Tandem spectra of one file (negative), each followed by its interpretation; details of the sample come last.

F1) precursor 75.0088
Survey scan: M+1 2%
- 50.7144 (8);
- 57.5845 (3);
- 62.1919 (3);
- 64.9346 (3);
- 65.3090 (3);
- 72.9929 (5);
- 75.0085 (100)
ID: Ion formula C2H3O3-; adduct and structure open. This scan alone may not settle the call. Retention time: 548 s. CE 35.

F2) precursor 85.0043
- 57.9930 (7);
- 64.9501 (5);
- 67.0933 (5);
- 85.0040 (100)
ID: Ion C2HN2O2-, likely [M-H]- of C2H2N2O2; structure open. Retention time: 550 s. CE 35.

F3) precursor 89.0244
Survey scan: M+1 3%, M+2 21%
- 50.7150 (6);
- 53.3610 (3);
- 56.8341 (3);
- 59.0136 (21) = C2H3O2- loss of CH2O;
- 61.8528 (3);
- 82.4137 (3);
- 89.0242 (100) = precursor
ID: Ion C3H5O3-, likely [M-H]- of C3H6O3; structure open. This scan alone may not settle the call. (p = 0.88). Retention time: 552 s. CE 35.
Structure candidates for C3H6O3 [M-H]-, most likely first: 3-hydroxypropionic acid, O=C(O)CCO, p=0.30; Methoxyacetic acid, COCC(=O)O, p=0.08; oxetane-2,2-diol, OC1(O)CCO1, p=0.07; not listed, p=0.55

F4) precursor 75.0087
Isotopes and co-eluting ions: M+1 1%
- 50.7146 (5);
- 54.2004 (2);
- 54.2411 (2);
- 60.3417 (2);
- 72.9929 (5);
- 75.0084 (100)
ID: Ion formula C2H3O3-; adduct and structure open. This scan alone may not settle the call. Retention time: 553 s. CE 35.

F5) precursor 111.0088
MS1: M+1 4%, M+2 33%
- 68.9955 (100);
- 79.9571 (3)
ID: Ion formula C5H3O3-; adduct and structure open. May be an in-source fragment. Much of the strong signal is not assigned to this ion. Retention time: 555 s. CE 35.

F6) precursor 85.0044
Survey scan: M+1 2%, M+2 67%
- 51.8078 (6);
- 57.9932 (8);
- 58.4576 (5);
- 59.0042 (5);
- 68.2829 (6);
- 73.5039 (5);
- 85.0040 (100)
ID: Ion C2HN2O2-, likely [M-H]- of C2H2N2O2; structure open. Retention time: 556 s. CE 35.

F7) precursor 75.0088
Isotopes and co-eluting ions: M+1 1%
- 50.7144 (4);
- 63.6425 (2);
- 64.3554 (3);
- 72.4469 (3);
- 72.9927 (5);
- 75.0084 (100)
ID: Ion formula C2H3O3-; adduct and structure open. This scan alone may not settle the call. Retention time: 558 s. CE 35.

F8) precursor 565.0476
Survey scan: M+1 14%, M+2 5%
- 78.9589 (45) = O3P-;
- 96.9694 (31) = H2O4P-;
- 111.0199 (7) = C4H3N2O2-;
- 120.9696 (1);
- 138.9799 (4) = C2H4O5P-;
- 150.9800 (4);
- 158.9252 (13);
- 174.9799 (1);
- 176.9355 (2);
- 192.9905 (2);
- 211.0009 (9) = C5H8O7P-;
- 241.0116 (16) = C6H10O8P-;
- 272.9565 (10) = C5H7O9P2-;
- 280.0221 (5) = C8H11NO8P-;
- 305.0179 (2);
- 320.9778 (6) = C6H11O11P2-;
- 323.0280 (100) = C9H12N2O9P-;
- 332.8033 (2);
- 350.8136 (1);
- 384.9836 (10) = C9H11N2O11P2-;
- 402.9940 (3);
- 565.0464 (74) = precursor
ID: Ion C15H23N2O17P2-, likely [M-H]- of C15H24N2O17P2; structure open. Class: Pyrimidine nucleotides. (p = 1.00). Retention time: 559 s. CE 35.
Structure candidates for C15H24N2O17P2 [M-H]-, most likely first: Uridine diphosphate glucose, O=c1nc(O)ccn1C1OC(COP(=O)(O)OP(=O)(O)OC2OC(CO)C(O)C(O)C2O)C(O)C1O, p=0.30; not listed, p=0.70

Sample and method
Species: Homo sapiens
Acquired on: Thermo Orbitrap Fusion Lumos Tribrid
Study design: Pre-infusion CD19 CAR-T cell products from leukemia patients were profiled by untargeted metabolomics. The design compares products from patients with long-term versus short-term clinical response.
Clinical group: leukemia
Material: pre-infusion CD19 CAR-T cells
Method: HILIC negative mode
Sample: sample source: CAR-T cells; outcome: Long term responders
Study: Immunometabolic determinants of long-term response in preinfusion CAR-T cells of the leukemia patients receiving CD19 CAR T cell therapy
